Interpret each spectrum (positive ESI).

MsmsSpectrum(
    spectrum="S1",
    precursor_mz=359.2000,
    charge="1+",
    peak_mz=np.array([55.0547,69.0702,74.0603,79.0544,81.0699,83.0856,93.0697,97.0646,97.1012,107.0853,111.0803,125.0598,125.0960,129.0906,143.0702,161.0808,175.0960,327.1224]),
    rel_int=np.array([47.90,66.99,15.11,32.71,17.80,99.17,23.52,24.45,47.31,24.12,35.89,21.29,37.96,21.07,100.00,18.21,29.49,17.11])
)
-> Fragments with one fitting formula: 161.0808 C7H13O4+, 143.0702 C7H11O3+, 129.0906 C7H13O2+, 125.0960 C8H13O+, 125.0598 C7H9O2+, 111.0803 C7H11O+, 107.0853 C8H11+, 97.1012 C7H13+, 97.0646 C6H9O+, 93.0697 C7H9+, 83.0856 C6H11+, 81.0699 C6H9+, 79.0544 C6H7+, 74.0603 C3H8NO+, 69.0702 C5H9+, 55.0547 C4H7+. Tentative formulas, best first: C17H31N2O4S+, score 0.13. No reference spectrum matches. tR 3.9 min.

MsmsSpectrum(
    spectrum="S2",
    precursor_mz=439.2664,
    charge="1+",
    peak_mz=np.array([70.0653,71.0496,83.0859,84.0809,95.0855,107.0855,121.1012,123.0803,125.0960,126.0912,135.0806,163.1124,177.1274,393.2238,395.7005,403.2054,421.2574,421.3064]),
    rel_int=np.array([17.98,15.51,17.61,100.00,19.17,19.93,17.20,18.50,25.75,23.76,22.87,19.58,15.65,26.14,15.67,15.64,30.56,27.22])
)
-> Mass differences fit H2O to 421.2574. Fragments with one fitting formula: 135.0806 C9H11O+, 126.0912 C7H12NO+, 125.0960 C8H13O+, 123.0803 C8H11O+, 121.1012 C9H13+, 107.0855 C8H11+, 95.0855 C7H11+, 84.0809 C5H10N+, 83.0859 C6H11+, 71.0496 C4H7O+, 70.0653 C4H8N+. Often a marker: 84.0809 (lysine or pipecolate immonium), 70.0653 (proline immonium); isomers are possible. No confident formula. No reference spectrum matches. tR 3.9 min.

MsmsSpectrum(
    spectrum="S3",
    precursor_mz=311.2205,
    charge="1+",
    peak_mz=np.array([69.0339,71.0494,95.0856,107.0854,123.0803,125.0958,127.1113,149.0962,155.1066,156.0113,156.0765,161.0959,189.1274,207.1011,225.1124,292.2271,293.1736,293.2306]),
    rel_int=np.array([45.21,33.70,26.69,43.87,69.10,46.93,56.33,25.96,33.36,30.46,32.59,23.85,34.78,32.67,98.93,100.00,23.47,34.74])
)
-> Composition C18H31O4+; not identified further. A better scan would help confirm this. Confidence 0.98. tR 3.8 min.
Peak formulas, by exact mass: 225.1124 = C12H17O4+; 161.0959 = C11H13O+; 155.1066 = C9H15O2+; 149.0962 = C10H13O+; 127.1113 = C8H15O+; 125.0958 = C8H13O+; 123.0803 = C8H11O+; 107.0854 = C8H11+; 95.0856 = C7H11+; 71.0494 = C4H7O+; 69.0339 = C4H5O+

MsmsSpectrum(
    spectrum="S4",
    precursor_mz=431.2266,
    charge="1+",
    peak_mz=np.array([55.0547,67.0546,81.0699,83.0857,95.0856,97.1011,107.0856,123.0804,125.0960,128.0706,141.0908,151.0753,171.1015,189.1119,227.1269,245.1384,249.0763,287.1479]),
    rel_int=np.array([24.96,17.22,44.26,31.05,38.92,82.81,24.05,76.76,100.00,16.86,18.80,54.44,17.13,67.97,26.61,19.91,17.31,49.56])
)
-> Best ion formula, uncertain: C21H35O9+. tR 4.0 min.
Peak formulas, by exact mass: 287.1479 = C14H23O6+; 245.1384 = C12H21O5+; 227.1269 = C12H19O4+; 189.1119 = C9H17O4+; 171.1015 = C9H15O3+; 151.0753 = C9H11O2+; 141.0908 = C8H13O2+; 125.0960 = C8H13O+; 123.0804 = C8H11O+; 107.0856 = C8H11+; 97.1011 = C7H13+; 95.0856 = C7H11+; 83.0857 = C6H11+; 81.0699 = C6H9+; 67.0546 = C5H7+; 55.0547 = C4H7+

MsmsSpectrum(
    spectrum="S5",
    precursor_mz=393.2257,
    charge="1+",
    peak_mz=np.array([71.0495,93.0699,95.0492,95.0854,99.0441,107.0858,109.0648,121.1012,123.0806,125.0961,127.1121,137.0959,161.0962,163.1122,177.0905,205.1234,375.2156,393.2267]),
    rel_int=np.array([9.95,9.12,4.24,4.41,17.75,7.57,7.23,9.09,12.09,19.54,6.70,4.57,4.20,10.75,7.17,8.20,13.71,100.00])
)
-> Best ion formula, uncertain: C20H34NaO6+. Confidence 0.78. tR 3.9 min.
Peak formulas, by exact mass: 393.2267 = C20H34NaO6+ (precursor); 177.0905 = C11H13O2+; 163.1122 = C11H15O+; 161.0962 = C11H13O+; 137.0959 = C9H13O+; 127.1121 = C8H15O+; 125.0961 = C8H13O+; 123.0806 = C8H11O+; 121.1012 = C9H13+; 109.0648 = C7H9O+; 107.0858 = C8H11+; 99.0441 = C5H7O2+; 95.0854 = C7H11+; 95.0492 = C6H7O+; 93.0699 = C7H9+; 71.0495 = C4H7O+

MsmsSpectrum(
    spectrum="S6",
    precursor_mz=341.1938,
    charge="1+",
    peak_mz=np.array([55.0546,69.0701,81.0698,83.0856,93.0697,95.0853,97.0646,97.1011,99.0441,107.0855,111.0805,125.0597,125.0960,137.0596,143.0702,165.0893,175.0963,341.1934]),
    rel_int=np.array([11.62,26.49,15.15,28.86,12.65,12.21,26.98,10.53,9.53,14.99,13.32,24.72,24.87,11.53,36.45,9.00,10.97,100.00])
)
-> Fragments with one fitting formula: 143.0702 C7H11O3+, 125.0960 C8H13O+, 125.0597 C7H9O2+, 111.0805 C7H11O+, 107.0855 C8H11+, 99.0441 C5H7O2+, 97.1011 C7H13+, 97.0646 C6H9O+, 95.0853 C7H11+, 93.0697 C7H9+, 83.0856 C6H11+, 81.0698 C6H9+, 69.0701 C5H9+, 55.0546 C4H7+. No confident formula. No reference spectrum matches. tR 3.9 min.

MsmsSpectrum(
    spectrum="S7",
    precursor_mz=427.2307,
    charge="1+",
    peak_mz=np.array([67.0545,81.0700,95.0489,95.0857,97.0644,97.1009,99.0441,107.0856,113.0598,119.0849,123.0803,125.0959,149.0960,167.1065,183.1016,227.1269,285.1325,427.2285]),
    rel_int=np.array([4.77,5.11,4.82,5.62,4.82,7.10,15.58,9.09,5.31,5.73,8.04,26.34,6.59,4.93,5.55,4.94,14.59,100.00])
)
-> Fragments with one fitting formula: 149.0960 C10H13O+, 125.0959 C8H13O+, 123.0803 C8H11O+, 119.0849 C9H11+, 113.0598 C6H9O2+, 107.0856 C8H11+, 99.0441 C5H7O2+, 97.1009 C7H13+, 97.0644 C6H9O+, 95.0857 C7H11+, 95.0489 C6H7O+, 81.0700 C6H9+, 67.0545 C5H7+. Tentative formulas, best first: C22H35O8+, score 0.23. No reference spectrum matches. tR 3.9 min.

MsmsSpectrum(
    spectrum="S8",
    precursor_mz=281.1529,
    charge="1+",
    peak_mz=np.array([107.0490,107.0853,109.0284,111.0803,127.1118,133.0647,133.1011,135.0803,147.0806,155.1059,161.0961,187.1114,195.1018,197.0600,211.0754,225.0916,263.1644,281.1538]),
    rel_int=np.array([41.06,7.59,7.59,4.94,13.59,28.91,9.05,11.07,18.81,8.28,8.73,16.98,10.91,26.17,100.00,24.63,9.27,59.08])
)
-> Likely formula C19H20O2 ([M+H]+, ion C19H21O2+). Confidence 0.85. tR 3.9 min.
Peak formulas, by exact mass: 281.1538 = C19H21O2+ (precursor); 225.0916 = C15H13O2+; 211.0754 = C14H11O2+; 197.0600 = C13H9O2+; 187.1114 = C13H15O+; 161.0961 = C11H13O+; 155.1059 = C9H15O2+; 147.0806 = C10H11O+; 135.0803 = C9H11O+; 133.1011 = C10H13+; 133.0647 = C9H9O+; 127.1118 = C8H15O+; 111.0803 = C7H11O+; 109.0284 = C6H5O2+; 107.0853 = C8H11+; 107.0490 = C7H7O+

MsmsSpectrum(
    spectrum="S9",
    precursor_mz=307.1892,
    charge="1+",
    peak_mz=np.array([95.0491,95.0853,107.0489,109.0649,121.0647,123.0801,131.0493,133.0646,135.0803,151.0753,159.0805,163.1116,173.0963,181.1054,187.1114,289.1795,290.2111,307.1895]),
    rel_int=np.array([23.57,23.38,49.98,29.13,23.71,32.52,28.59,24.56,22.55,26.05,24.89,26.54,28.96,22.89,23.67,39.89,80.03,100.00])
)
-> Best ion formula, uncertain: C18H27O4+. Confidence 0.51. tR 3.9 min.
Peak formulas, by exact mass: 307.1895 = C18H27O4+ (precursor); 289.1795 = C18H25O3+; 187.1114 = C13H15O+; 173.0963 = C12H13O+; 163.1116 = C11H15O+; 159.0805 = C11H11O+; 151.0753 = C9H11O2+; 135.0803 = C9H11O+; 133.0646 = C9H9O+; 131.0493 = C9H7O+; 123.0801 = C8H11O+; 121.0647 = C8H9O+; 109.0649 = C7H9O+; 107.0489 = C7H7O+; 95.0853 = C7H11+; 95.0491 = C6H7O+

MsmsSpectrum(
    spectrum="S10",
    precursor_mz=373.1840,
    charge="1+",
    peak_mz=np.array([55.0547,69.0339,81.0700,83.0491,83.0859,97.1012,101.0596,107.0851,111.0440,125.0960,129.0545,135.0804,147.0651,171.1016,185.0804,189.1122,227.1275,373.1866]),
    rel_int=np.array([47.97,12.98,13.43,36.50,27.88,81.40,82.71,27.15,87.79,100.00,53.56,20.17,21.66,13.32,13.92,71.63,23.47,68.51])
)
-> Mass differences fit C6H10O4 to 227.1275. Fragments with one fitting formula: 171.1016 C9H15O3+, 147.0651 C6H11O4+, 135.0804 C9H11O+, 129.0545 C6H9O3+, 125.0960 C8H13O+, 111.0440 C6H7O2+, 107.0851 C8H11+, 101.0596 C5H9O2+, 97.1012 C7H13+, 83.0859 C6H11+, 83.0491 C5H7O+, 81.0700 C6H9+, 69.0339 C4H5O+, 55.0547 C4H7+. Tentative formulas, best first: C18H29O8+, score 0.44. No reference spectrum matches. tR 3.9 min.

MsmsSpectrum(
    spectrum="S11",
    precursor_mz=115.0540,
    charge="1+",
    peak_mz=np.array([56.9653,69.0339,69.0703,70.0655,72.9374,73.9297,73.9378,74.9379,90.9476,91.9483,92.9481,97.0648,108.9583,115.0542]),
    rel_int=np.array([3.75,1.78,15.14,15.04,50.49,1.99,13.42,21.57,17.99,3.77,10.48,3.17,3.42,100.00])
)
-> No confident formula. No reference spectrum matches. tR 3.9 min.

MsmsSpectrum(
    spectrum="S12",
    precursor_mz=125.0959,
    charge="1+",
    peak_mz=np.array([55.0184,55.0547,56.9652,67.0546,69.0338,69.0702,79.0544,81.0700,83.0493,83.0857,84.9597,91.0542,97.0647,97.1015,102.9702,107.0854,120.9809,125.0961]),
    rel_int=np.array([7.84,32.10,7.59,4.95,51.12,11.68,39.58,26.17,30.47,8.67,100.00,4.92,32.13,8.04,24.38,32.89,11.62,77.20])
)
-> Likely formula C8H12O ([M+H]+, ion C8H13O+). Confidence 0.75. tR 3.9 min.
Peak formulas, by exact mass: 125.0961 = C8H13O+ (precursor); 107.0854 = C8H11+; 97.1015 = C7H13+; 97.0647 = C6H9O+; 91.0542 = C7H7+; 83.0857 = C6H11+; 83.0493 = C5H7O+; 81.0700 = C6H9+; 79.0544 = C6H7+; 69.0702 = C5H9+; 69.0338 = C4H5O+; 67.0546 = C5H7+; 55.0547 = C4H7+; 55.0184 = C3H3O+

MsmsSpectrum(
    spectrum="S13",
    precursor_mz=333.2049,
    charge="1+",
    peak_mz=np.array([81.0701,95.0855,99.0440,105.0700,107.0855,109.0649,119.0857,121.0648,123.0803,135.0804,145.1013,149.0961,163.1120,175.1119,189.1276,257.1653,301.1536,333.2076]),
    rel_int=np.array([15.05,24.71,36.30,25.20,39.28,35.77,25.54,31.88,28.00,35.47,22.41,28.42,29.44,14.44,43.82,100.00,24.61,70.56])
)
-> Likely formula C20H28O4 ([M+H]+, ion C20H29O4+). Confidence 0.84. tR 3.9 min.
Chance of each structure for C20H28O4 [M+H]+: C=C1C(O)OC2C=C(C)CC3C=C(CCC=C(C)CCC12)C(O)O3 (0.07); CC(=CC1CC(C)=CC(=O)O1)CCCC(C)C1=CC(=O)C(C)(C)O1 (0.03); other (0.90)
Peak formulas, by exact mass: 333.2076 = C20H29O4+ (precursor); 189.1276 = C13H17O+; 175.1119 = C12H15O+; 163.1120 = C11H15O+; 149.0961 = C10H13O+; 145.1013 = C11H13+; 135.0804 = C9H11O+; 123.0803 = C8H11O+; 121.0648 = C8H9O+; 119.0857 = C9H11+; 109.0649 = C7H9O+; 107.0855 = C8H11+; 105.0700 = C8H9+; 99.0440 = C5H7O2+; 95.0855 = C7H11+; 81.0701 = C6H9+

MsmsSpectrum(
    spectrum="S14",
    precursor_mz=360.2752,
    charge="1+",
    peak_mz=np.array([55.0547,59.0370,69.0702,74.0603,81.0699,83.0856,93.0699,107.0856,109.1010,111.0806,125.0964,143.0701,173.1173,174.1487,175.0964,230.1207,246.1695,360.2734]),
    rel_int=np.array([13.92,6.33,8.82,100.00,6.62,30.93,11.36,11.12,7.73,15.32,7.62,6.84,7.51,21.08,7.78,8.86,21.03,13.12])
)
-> Fragments with one fitting formula: 174.1487 C9H20NO2+, 173.1173 C9H17O3+, 143.0701 C7H11O3+, 125.0964 C8H13O+, 111.0806 C7H11O+, 109.1010 C8H13+, 107.0856 C8H11+, 93.0699 C7H9+, 83.0856 C6H11+, 81.0699 C6H9+, 74.0603 C3H8NO+, 69.0702 C5H9+, 55.0547 C4H7+. Tentative formulas, best first: C19H38NO5+, score 0.43. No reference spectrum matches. tR 3.9 min.

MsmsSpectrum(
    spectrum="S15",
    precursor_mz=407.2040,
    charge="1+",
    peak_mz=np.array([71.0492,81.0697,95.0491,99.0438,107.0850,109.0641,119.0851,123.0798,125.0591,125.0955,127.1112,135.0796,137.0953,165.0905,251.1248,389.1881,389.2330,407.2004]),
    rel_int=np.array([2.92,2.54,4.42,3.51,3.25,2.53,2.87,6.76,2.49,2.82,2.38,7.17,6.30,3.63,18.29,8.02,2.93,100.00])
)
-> Fragments with one fitting formula: 119.0851 C9H11+, 107.0850 C8H11+, 99.0438 C5H7O2+, 95.0491 C6H7O+, 81.0697 C6H9+, 71.0492 C4H7O+. No confident formula. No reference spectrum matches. tR 3.9 min.

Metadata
Sample origin: Homo sapiens
Acquired on: Q Exactive
Preparation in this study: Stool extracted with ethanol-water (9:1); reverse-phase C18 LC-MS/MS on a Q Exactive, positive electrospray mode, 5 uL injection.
Sample metadata: material: stool; extract: ethanol-water (9:1); treatment: sleep restriction/sleep loss; time: visit 2; method: C18 reverse phase, positive mode, Q Exactive
Dataset: ONR Primary - Stool
